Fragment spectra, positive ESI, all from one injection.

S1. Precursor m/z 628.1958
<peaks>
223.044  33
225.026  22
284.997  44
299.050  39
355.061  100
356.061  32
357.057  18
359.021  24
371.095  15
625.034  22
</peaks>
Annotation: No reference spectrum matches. Ranked ion formulas (unconfirmed): C27H34NO16+ (score 0.12, explains 89%). RT 7.8 min.

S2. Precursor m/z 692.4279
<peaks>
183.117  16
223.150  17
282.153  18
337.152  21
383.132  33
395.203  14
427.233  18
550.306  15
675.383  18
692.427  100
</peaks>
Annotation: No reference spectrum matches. Ranked ion formulas (unconfirmed): C40H58N3O7+ (score 0.09, explains 95%). RT 5.9 min.

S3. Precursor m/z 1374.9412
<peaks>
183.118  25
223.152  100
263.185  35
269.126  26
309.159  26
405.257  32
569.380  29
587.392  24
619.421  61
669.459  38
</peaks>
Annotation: Ion formula C74H133O22+; adduct and structure open. What was isolated is the M+1 isotope of that ion. RT 6.7 min.

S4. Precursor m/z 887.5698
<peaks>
119.057  15
341.295  49
342.299  13
627.538  100 = C41H71O4+
628.536  60
629.536  20
649.208  12
689.248  11
767.304  16
885.376  30
</peaks>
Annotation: Probably PI 38:4, C47H83O13P, as [M+H]+. RT 8.0 min.

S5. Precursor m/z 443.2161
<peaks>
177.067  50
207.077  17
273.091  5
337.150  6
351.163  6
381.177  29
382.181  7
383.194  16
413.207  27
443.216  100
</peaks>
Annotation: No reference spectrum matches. No formula scored well. Precursor loses CH2O to 413.207, C2H4O2 to 383.194. RT 2.3 min.

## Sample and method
Organism: Cyanobacteria
Acquired on: maXis
Preparation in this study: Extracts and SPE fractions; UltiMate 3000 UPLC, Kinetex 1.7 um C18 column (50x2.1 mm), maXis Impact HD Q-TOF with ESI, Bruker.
Study design: Cyanobacteria crude extracts and solid-phase extraction (SPE) fractions were analysed by LC-MS/MS for molecular networking. The runs include extracts, fractions, pooled QC and methanol blanks, with no designed comparison between conditions.
Method: C18 reversed phase, ESI, maXis Q-TOF
Data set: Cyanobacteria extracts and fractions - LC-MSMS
